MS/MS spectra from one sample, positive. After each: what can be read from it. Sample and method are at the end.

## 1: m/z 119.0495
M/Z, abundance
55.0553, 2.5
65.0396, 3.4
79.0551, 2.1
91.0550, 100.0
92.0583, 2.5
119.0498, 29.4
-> Composition C8H7O+; not identified further. Confidence 1.00. RT 12.2 min.
Candidates, with the chance of each: 0.30 Phenylacetic acid, O=C(O)Cc1ccccc1 as [M+H-H2O]+ | 0.04 4-ethenylidenecyclohexa-2,5-dien-1-one, C=C=C1C=CC(=O)C=C1 as [M+H]+ | 0.66 none of these
Assigned peaks: 91.0550 C7H7+ (CO lost) | 119.0498 precursor

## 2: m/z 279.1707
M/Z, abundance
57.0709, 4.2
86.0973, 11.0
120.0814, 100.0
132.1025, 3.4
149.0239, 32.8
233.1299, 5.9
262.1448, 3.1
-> [M+H]+ of C15H22N2O3; a weak lead is H-Ile-Phe, CCC(C)C(N)C(=O)NC(Cc1ccccc1)C(=O)O or something close to it. Likely class: Carboxylic acids and derivatives. Confidence 0.62. RT 12.2 min.
Candidates for C15H22N2O3 [M+H]+, with the chance of each: 0.12 H-Leu-Phe-OH, CC(C)CC(N)C(=O)NC(Cc1ccccc1)C(=O)O | 0.06 H-Phe-Leu-OH, CC(C)CC(NC(=O)C(N)Cc1ccccc1)C(=O)O | 0.05 H-Ile-Phe, CCC(C)C(N)C(=O)NC(Cc1ccccc1)C(=O)O | 0.03 Phenylalanylisoleucine, CCC(C)C(NC(=O)C(N)Cc1ccccc1)C(=O)O | 0.74 none of these
Assigned peaks: 57.0709 C4H9+ | 86.0973 C5H12N+ | 120.0814 C8H10N+ | 149.0239 C8H5O3+ | 233.1299 C13H17N2O2+ (C2H6O lost)

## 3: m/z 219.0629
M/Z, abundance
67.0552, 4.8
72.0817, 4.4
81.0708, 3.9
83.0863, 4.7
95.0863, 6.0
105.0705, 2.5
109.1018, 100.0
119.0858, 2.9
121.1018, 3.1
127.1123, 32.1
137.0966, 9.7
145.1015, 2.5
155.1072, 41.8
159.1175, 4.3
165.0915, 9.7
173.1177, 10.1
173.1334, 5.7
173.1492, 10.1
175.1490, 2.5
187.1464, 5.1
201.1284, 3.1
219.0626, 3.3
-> Ion formula probably C10H12NaO4+. Another ion of the same compound would help confirm this. Some main peaks are unassigned, so the spectrum may be mixed. RT 12.2 min.

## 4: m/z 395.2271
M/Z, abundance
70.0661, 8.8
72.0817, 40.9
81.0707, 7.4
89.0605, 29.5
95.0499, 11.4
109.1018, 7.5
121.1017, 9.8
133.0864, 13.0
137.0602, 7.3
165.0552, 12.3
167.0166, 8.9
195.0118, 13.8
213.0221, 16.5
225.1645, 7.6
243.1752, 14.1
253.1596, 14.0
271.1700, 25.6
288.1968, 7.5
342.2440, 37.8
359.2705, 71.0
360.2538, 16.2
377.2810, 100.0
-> By mass alone: 121.1017 C9H13+, 109.1018 C8H13+, 95.0499 C6H7O+, 89.0605 C4H9O2+, 81.0707 C6H9+, 72.0817 C4H10N+, 70.0661 C4H8N+. Commonly read as 89.0605 (polyethylene glycol unit), though other structures fit. RT 12.2 min.

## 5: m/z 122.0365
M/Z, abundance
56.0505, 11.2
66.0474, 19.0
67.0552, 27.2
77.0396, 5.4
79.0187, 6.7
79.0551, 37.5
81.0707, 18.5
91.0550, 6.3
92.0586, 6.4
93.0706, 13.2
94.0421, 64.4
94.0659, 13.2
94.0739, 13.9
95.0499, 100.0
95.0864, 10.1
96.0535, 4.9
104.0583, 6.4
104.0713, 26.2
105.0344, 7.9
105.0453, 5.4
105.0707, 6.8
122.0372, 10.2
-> Precursor loses CO to 94.0421. By mass alone: 79.0187 C5H3O+, 77.0396 C6H5+, 67.0552 C5H7+, 56.0505 C3H6N+. RT 12.2 min.

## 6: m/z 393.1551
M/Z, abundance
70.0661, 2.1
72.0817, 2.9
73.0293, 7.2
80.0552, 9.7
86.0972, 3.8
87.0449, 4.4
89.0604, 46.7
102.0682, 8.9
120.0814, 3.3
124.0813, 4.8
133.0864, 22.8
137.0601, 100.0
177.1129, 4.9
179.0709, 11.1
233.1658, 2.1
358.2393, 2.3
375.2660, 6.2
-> Ion formula probably C20H25O8+. Confidence 0.65. RT 12.2 min.
Assigned peaks: 73.0293 C3H5O2+ | 87.0449 C4H7O2+ | 89.0604 C4H9O2+ | 133.0864 C6H13O3+ | 137.0601 C8H9O2+ | 177.1129 C8H17O4+ | 179.0709 C10H11O3+

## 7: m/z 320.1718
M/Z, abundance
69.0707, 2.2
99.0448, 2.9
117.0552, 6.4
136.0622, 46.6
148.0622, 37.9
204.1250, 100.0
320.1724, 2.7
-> Ion C15H22N5O3+, likely [M+H]+ of C15H21N5O3; structure open. Confidence 0.99. RT 12.2 min.
Candidates for C15H21N5O3 [M+H]+, with the chance of each: 0.30 CC(C)=CCNc1ncnc2c1ncn2C1CC(O)C(CO)O1 | 0.04 5  -Deoxy-deoxyzeatin riboside, CC(C)=CCNc1ncnc2c1ncn2C1OC(C)C(O)C1O | 0.66 none of these
Assigned peaks: 117.0552 C5H9O3+ | 136.0622 C5H6N5+ | 148.0622 C6H6N5+ | 204.1250 C10H14N5+ | 320.1724 precursor

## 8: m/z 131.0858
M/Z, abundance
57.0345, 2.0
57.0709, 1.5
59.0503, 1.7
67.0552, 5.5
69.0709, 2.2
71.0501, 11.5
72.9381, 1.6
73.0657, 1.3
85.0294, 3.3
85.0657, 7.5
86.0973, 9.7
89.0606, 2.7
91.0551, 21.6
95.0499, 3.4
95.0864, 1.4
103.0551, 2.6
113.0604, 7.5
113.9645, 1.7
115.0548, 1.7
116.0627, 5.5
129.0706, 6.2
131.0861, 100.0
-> Precursor loses C2H4 to 103.0551. By mass alone: 129.0706 C10H9+, 115.0548 C9H7+, 103.0551 C8H7+, 95.0864 C7H11+, 91.0551 C7H7+, 69.0709 C5H9+, 67.0552 C5H7+, 57.0709 C4H9+. Commonly read as 91.0551 (benzyl or tropylium), though other structures fit. RT 12.2 min.

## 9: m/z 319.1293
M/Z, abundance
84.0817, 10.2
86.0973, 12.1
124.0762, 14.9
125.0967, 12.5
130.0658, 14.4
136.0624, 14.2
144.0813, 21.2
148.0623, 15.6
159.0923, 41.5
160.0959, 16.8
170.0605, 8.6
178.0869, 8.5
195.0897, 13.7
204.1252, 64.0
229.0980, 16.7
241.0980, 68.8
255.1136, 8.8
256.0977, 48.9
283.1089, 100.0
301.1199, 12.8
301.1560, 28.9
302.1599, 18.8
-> Ion C16H19N2O5+, likely [M+H]+ of C16H18N2O5; structure open. A better scan would help confirm this. Confidence 0.80. RT 12.2 min.
Candidates for C16H18N2O5 [M+H]+, with the chance of each: 0.11 O=C(O)CCCC(=O)NC(Cc1c[nH]c2ccccc12)C(=O)O (in silico) | 0.89 none of these
Assigned peaks: 84.0817 C5H10N+ | 86.0973 C5H12N+ | 124.0762 C7H10NO+ | 125.0967 C8H13O+ | 130.0658 C9H8N+ | 144.0813 C10H10N+ | 159.0923 C10H11N2+ | 170.0605 C11H8NO+ | 178.0869 C10H12NO2+ | 195.0897 C10H13NO3+• | 229.0980 C13H13N2O2+ (C3H6O3 lost) | 241.0980 C14H13N2O2+ (C2H6O3 lost) | 255.1136 C15H15N2O2+ (CH2O2 + H2O lost) | 256.0977 C15H14NO3+ (CH5NO2 lost) | 283.1089 C16H15N2O3+ (2 H2O lost) | 301.1199 C16H17N2O4+ (H2O lost)

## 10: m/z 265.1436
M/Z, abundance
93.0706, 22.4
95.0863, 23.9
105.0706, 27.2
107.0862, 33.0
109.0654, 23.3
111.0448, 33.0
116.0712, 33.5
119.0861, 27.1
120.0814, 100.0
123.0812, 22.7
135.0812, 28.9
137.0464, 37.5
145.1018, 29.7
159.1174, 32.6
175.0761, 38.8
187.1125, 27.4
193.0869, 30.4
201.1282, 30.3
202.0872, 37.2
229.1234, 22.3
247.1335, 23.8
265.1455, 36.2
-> Precursor loses H2O to 247.1335, 2 H2O to 229.1234, CH2O2 + H2O to 201.1282, C6H10O4 to 119.0861. By mass alone: 159.1174 C12H15+, 145.1018 C11H13+, 135.0812 C9H11O+, 123.0812 C8H11O+, 120.0814 C8H10N+, 119.0861 C9H11+, 116.0712 C5H10NO2+, 111.0448 C6H7O2+, 109.0654 C7H9O+, 107.0862 C8H11+, 105.0706 C8H9+, 95.0863 C7H11+, 93.0706 C7H9+. Commonly read as 120.0814 (phenylalanine immonium), though other structures fit. RT 12.2 min.

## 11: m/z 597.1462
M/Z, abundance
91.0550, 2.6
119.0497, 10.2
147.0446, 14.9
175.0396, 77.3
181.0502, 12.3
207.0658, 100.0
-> Ion formula probably C26H29O16+. Likely class: Organooxygen compounds. Confidence 0.79. RT 12.3 min.
Assigned peaks: 119.0497 C8H7O+ | 147.0446 C9H7O2+ | 175.0396 C10H7O3+ | 181.0502 C9H9O4+ | 207.0658 C11H11O4+

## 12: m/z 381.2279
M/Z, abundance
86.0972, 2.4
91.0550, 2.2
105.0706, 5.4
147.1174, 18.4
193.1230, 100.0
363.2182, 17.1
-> Composition C21H33O6+; not identified further. A better scan would help confirm this. Confidence 0.94. RT 12.3 min.
Assigned peaks: 105.0706 C8H9+ | 147.1174 C11H15+ | 193.1230 C12H17O2+ | 363.2182 C21H31O5+ (H2O lost)

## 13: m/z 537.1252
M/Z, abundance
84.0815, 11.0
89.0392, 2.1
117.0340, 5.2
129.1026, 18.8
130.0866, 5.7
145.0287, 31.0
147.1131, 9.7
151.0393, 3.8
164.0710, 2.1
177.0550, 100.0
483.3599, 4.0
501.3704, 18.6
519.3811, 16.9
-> By mass alone: 147.1131 C6H15N2O2+, 84.0815 C5H10N+. RT 12.3 min.

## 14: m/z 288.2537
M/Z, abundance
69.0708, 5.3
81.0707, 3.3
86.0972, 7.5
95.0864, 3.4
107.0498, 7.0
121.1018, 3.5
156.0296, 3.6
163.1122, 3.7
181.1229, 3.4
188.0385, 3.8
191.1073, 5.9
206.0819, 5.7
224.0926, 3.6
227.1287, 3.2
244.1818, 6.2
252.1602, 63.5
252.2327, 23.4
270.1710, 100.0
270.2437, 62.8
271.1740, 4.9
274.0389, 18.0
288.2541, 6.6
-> Ion C16H34NO3+, likely [M+H]+ of C16H33NO3; structure open. Some main peaks are unassigned, so the spectrum may be mixed. RT 12.3 min.

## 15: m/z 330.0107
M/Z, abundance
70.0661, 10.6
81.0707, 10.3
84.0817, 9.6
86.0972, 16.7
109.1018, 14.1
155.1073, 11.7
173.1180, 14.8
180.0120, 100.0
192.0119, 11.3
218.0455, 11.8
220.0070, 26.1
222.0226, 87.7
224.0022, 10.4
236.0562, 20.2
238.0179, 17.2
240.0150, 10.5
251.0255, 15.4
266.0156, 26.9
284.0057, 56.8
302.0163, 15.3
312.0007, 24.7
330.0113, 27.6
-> Ion C12H12NO6S2+, likely [M+H]+ of C12H11NO6S2; structure open. Confidence 0.76. RT 12.3 min.
Assigned peaks: 70.0661 C4H8N+ | 81.0707 C6H9+ | 180.0120 C8H6NO2S+ | 192.0119 C9H6NO2S+ | 218.0455 C11H8NO4+ | 220.0070 C10H6NO3S+ | 222.0226 C10H8NO3S+ | 224.0022 C9H6NO4S+ | 236.0562 C11H10NO5+ (CH2OS2 lost) | 238.0179 C10H8NO4S+ (C2H4O2S lost) | 240.0150 C10H10NO2S2+ (C2H2O4 lost) | 251.0255 C11H9NO4S+• | 284.0057 C11H10NO4S2+ (CH2O2 lost) | 302.0163 C11H12NO5S2+ (CO lost) | 312.0007 C12H10NO5S2+ (H2O lost) | 330.0113 precursor

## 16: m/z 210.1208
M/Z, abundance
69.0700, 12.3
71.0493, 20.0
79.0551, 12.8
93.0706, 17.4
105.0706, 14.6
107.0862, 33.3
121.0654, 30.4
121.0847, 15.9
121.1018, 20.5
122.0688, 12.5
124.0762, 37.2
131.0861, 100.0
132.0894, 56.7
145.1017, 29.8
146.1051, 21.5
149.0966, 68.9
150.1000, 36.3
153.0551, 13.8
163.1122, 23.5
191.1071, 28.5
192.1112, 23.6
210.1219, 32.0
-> Precursor loses H2O to 192.1112, C2H4O2 to 150.1000, CH2O2 + H2O to 146.1051. By mass alone: 69.0700 C5H9+. RT 12.3 min.

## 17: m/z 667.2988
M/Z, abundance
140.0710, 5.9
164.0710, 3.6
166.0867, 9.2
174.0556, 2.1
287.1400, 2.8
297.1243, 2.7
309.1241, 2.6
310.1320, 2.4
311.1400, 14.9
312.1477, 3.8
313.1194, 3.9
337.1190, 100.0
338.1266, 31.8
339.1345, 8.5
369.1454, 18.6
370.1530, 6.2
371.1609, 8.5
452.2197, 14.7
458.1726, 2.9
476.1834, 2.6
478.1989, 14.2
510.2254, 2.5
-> Ion C34H43N4O10+, likely [M+H]+ of C34H42N4O10; structure open. Confidence 0.70. RT 12.3 min.
Assigned peaks: 140.0710 C7H10NO2+ | 166.0867 C9H12NO2+ | 311.1400 C18H19N2O3+ | 337.1190 C19H17N2O4+ | 338.1266 C16H20NO7+ | 339.1345 C19H19N2O4+ | 369.1454 C20H21N2O5+ | 370.1530 C17H24NO8+ | 371.1609 C20H23N2O5+ | 452.2197 C25H30N3O5+ | 478.1989 C26H28N3O6+

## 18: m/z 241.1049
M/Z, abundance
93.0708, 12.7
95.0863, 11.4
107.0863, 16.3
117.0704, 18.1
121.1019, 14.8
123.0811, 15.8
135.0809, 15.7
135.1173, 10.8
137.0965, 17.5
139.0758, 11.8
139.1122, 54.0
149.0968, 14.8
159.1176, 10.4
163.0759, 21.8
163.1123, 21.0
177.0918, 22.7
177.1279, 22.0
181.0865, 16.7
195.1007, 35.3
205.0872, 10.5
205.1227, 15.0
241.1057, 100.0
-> Precursor loses CH2O2 to 195.1007. By mass alone: 117.0704 C9H9+, 95.0863 C7H11+. RT 12.3 min.

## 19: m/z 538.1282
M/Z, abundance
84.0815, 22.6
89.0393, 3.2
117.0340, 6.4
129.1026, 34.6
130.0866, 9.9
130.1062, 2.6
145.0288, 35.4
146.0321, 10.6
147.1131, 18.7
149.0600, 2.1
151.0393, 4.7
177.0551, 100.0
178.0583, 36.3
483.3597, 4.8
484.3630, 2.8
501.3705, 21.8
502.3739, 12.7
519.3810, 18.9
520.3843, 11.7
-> By mass alone: 147.1131 C6H15N2O2+, 84.0815 C5H10N+. Commonly read as 84.0815 (lysine or pipecolate immonium), though other structures fit. RT 12.3 min.

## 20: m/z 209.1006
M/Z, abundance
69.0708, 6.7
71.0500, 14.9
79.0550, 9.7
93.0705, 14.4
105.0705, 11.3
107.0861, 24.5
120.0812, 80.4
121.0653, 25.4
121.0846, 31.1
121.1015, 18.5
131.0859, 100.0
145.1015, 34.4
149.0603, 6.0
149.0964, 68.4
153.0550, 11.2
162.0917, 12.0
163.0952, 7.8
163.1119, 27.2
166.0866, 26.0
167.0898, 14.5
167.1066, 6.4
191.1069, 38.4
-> [M+H]+ of C11H13NO3, probably N-acetylphenylalanine, CC(=O)NC(Cc1ccccc1)C(=O)O. Likely class: Carboxylic acids and derivatives. The selected precursor is its M+1 isotope peak. Confidence 0.76. RT 12.3 min.

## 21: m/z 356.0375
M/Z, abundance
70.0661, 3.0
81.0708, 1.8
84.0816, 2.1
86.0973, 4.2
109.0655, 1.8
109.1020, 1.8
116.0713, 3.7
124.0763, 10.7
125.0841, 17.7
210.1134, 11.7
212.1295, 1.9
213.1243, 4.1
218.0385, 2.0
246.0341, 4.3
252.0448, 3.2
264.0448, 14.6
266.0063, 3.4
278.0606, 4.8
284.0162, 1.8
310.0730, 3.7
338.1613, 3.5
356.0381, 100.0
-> By mass alone: 124.0763 C7H10NO+, 116.0713 C5H10NO2+, 109.1020 C8H13+, 109.0655 C7H9O+, 86.0973 C5H12N+, 84.0816 C5H10N+, 81.0708 C6H9+, 70.0661 C4H8N+. Commonly read as 86.0973 (leucine or isoleucine immonium), 70.0661 (proline immonium), though other structures fit. RT 12.3 min.

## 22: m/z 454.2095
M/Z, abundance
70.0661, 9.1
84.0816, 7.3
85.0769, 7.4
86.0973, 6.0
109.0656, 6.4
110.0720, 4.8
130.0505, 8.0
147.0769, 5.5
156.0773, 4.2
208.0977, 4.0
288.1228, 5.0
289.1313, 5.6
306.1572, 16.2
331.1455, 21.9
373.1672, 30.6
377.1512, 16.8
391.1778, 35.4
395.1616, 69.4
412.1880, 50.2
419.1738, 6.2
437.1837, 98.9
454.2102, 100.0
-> Ion formula probably C23H28N5O5+. Confidence 0.83. RT 12.3 min.
Assigned peaks: 70.0661 C4H8N+ | 84.0816 C5H10N+ | 85.0769 C4H9N2+ | 86.0973 C5H12N+ | 109.0656 C7H9O+ | 110.0720 C5H8N3+ | 130.0505 C5H8NO3+ | 147.0769 C5H11N2O3+ | 156.0773 C6H10N3O2+ | 208.0977 C11H14NO3+ | 289.1313 C14H17N4O3+ | 306.1572 C14H20N5O3+ | 331.1455 C21H19N2O2+ | 373.1672 C22H21N4O2+ (CH7NO3 lost) | 377.1512 C22H21N2O4+ (CH7N3O lost) | 391.1778 C22H23N4O3+ (CH5NO2 lost) | 395.1616 C22H23N2O5+ (CH5N3 lost) | 412.1880 C22H26N3O5+ (CH2N2 lost) | 419.1738 C23H23N4O4+ (H2O + NH3 lost) | 437.1837 C23H25N4O5+ (NH3 lost) | 454.2102 precursor

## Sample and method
Sample origin: Mus musculus
Instrument: Q-Exactive
Study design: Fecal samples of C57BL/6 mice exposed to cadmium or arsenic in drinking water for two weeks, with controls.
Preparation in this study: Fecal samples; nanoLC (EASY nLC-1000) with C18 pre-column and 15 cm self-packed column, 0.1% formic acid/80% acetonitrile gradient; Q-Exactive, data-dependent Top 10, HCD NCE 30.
Medium: drinking water
Strain: C57BL/6
Time: 2 weeks exposure
Method: nanoLC Q-Exactive positive DDA
Material: feces
Study: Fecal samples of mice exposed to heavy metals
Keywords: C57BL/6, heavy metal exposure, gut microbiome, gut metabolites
